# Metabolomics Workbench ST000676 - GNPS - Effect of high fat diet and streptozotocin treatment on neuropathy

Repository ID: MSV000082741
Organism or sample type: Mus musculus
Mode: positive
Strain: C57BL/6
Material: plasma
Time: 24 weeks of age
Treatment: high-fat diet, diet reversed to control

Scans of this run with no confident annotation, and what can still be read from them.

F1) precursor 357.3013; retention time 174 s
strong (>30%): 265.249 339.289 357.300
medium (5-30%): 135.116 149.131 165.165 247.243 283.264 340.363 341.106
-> Likely formula C21H40O4 ([M+H]+, ion C21H41O4+). A better scan would help confirm this. Confidence 0.74.

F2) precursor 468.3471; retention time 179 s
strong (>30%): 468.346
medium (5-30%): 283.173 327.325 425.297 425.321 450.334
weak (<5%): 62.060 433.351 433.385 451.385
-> Tentative formulas, best first: C25H46N3O5+ 0.55. The first would be C25H45N3O5 as [M+H]+. If C25H46N3O5+: main product ions: 450.334 C25H44N3O4+, 425.297 C23H41N2O5+, 327.325 C21H43O2+, 62.060 C2H8NO+. Neutral losses: H2O to 450.334.

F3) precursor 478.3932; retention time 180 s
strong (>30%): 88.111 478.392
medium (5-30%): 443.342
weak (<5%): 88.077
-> Best ion formula, uncertain: C29H52NO4+. Confidence 0.87.

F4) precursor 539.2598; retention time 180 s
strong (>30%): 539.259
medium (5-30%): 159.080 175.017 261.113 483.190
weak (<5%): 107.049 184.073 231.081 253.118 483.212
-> Neutral losses: C4H8 to 483.190.

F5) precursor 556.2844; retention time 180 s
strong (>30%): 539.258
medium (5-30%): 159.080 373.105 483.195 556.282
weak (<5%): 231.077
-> Tentative formulas, best first: C30H39FN3O6+ 0.13; C30H42N3O5S+ 0.11.

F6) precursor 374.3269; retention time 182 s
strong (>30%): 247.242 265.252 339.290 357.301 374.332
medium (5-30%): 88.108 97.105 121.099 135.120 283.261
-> Fragments: 357.301 C21H41O4+, 339.290 C21H39O3+. Probably MG 18:1, C21H40O4, as [M+NH4]+. Confidence 0.73.

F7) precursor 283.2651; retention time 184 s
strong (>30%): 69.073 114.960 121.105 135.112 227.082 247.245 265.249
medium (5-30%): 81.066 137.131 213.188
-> Ion formula C18H35O2+; adduct and structure open. Much of the strong signal is not assigned to this ion.

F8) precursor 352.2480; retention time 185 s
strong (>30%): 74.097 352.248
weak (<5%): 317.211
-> Best ion formula, uncertain: C20H34NO4+. A better scan would help confirm this. Confidence 0.87.

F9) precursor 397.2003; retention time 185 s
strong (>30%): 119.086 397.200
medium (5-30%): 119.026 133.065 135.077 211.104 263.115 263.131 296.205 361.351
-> Best ion formula, uncertain: C24H29O5+. A better scan would help confirm this.

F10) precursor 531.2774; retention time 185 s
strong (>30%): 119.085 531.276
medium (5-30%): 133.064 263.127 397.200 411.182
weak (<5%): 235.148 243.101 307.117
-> Best ion formula, uncertain: C33H39O6+. This ion alone may not settle the call. Confidence 0.69.

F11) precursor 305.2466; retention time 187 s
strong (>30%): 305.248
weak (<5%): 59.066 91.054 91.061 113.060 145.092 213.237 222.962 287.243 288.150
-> Best ion formula, uncertain: C20H33O2+. A better scan would help confirm this.

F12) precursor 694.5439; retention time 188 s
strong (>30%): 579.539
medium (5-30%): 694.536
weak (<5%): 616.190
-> Best ion formula, uncertain: C37H77NO8P+. A better scan would help confirm this.

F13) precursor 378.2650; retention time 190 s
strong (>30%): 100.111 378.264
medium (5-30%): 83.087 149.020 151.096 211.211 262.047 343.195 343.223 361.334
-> Best ion formula, uncertain: C22H36NO4+. A better scan would help confirm this. Confidence 0.85.

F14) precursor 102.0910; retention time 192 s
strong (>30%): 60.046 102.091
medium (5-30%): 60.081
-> Best ion formula, uncertain: C5H12NO+.

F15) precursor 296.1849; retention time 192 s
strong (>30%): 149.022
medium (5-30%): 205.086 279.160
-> [M+NH4]+ of C16H22O4; probably Dibutyl phthalate, CCCCOC(=O)c1ccccc1C(=O)OCCCC or a near isomer. Confidence 0.90.
Ranked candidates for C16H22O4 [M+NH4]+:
- Dibutyl phthalate, CCCCOC(=O)c1ccccc1C(=O)OCCCC, p=0.45
- Diisobutyl phthalate, CC(C)COC(=O)c1ccccc1C(=O)OCC(C)C, p=0.03
- something else, p=0.52

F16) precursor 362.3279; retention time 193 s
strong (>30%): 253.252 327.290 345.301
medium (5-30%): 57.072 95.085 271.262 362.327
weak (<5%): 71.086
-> Probably MG 17:0, C20H40O4, as [M+NH4]+. Confidence 0.83.

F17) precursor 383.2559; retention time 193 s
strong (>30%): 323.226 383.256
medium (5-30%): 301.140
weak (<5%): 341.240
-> Best ion formula, uncertain: C20H40KO4+. This ion alone may not settle the call.

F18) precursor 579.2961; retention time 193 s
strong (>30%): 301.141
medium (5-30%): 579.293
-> Ion formula C32H44NaO8+; adduct and structure open. A better scan would help confirm this. Confidence 0.94.

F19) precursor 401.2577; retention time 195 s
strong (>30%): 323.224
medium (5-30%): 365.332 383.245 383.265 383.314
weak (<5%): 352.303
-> Tentative formulas, best first: C21H37O7+ 0.81; C22H33N4O3+ 0.19. The first would be C21H36O7 as [M+H]+. Neutral losses: H2O to 383.245.

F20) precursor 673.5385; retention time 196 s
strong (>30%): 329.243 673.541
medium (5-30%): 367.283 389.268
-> Tentative formulas, best first: C37H73N2O8+ 0.09.

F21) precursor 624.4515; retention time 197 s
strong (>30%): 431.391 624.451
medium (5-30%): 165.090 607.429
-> Likely formula C35H58O8 ([M+NH4]+, ion C35H62NO8+). Class: Prenol lipids. A better scan would help confirm this. Confidence 0.93.
Ranked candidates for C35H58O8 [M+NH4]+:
- Cc1c(C)c2c(c(C)c1OC1OC(C(=O)O)C(O)C(O)C1O)CCC(C)(CCCC(C)CCCC(C)CCCC(C)C)O2 (in silico), p=0.20
- something else, p=0.80

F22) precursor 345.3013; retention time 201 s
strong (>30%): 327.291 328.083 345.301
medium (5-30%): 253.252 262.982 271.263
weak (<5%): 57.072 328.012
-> Assigned ions: 327.291 C20H39O3+, 271.263 C17H35O2+, 253.252 C17H33O+. A weak lead: MG 17:0, C20H40O4, [M+H]+. Confidence 0.61.

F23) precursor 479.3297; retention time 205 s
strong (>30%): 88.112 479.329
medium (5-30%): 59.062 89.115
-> Tentative formulas, best first: C30H43N2O3+ 0.12. Fragments with one fitting formula: 88.112 C5H14N+, 59.062 C2H7N2+.

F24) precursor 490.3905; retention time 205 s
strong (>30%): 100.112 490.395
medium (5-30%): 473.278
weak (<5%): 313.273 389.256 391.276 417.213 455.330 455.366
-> Tentative formulas, best first: C30H52NO4+ 0.21. Fragments with one fitting formula: 100.112 C6H14N+.

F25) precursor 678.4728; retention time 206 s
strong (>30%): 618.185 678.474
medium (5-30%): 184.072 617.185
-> Best ion formula, uncertain: C35H69NO9P+.

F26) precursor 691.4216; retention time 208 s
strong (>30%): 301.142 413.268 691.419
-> Ion formula C40H60NaO8+; adduct and structure open. A better scan would help confirm this. Confidence 0.90.

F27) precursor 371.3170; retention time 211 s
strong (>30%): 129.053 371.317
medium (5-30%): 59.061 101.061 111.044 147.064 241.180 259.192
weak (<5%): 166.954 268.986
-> Fragments: 259.192 C14H27O4+, 241.180 C14H25O3+, 147.064 C6H11O4+, 129.053 C6H9O3+, 111.044 C6H7O2+. [M+H]+ of C22H42O4; best candidate, uncertain: Di(2-ethylhexyl) adipate, CCCCC(CC)COC(=O)CCCCC(=O)OCC(CC)CCCC. Confidence 0.57.
Ranked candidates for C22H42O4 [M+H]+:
- Di(2-ethylhexyl) adipate, CCCCC(CC)COC(=O)CCCCC(=O)OCC(CC)CCCC, p=0.57
- Dioctyl adipate, CCCCCCCCOC(=O)CCCCC(=O)OCCCCCCCC, p=0.12
- bis(6-methylheptyl) hexanedioate, CC(C)CCCCCOC(=O)CCCCC(=O)OCCCCCC(C)C, p=0.04
- something else, p=0.27

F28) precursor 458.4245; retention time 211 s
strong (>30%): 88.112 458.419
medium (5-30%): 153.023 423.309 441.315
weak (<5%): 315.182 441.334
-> Tentative formulas, best first: C27H56NO4+ 0.10. Fragments with one fitting formula: 88.112 C5H14N+.

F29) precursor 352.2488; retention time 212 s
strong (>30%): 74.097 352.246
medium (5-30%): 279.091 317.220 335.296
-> Ion formula C20H34NO4+; adduct and structure open. A better scan would help confirm this. Confidence 0.93.

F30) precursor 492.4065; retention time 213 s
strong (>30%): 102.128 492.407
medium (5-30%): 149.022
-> Best ion formula, uncertain: C30H54NO4+. Confidence 0.81.

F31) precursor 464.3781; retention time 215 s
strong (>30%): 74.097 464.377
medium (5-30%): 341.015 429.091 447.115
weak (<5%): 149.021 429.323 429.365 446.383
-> Best ion formula, uncertain: C28H50NO4+. Class: Steroids and steroid derivatives. Confidence 0.76.

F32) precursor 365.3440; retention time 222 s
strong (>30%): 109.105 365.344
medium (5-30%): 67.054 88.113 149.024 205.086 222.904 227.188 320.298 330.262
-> Best ion formula, uncertain: C24H45O2+. This ion alone may not settle the call.

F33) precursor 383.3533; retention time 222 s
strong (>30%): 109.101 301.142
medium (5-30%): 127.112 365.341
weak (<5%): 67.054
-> Fragment formulas: 365.341 C24H45O2+, 127.112 C8H15O+, 109.101 C8H13+, 67.054 C5H7+. Best ion formula, uncertain: C24H47O3+.

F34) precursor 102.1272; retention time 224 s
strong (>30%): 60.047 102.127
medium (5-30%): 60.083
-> Best ion formula, uncertain: C6H16N+.
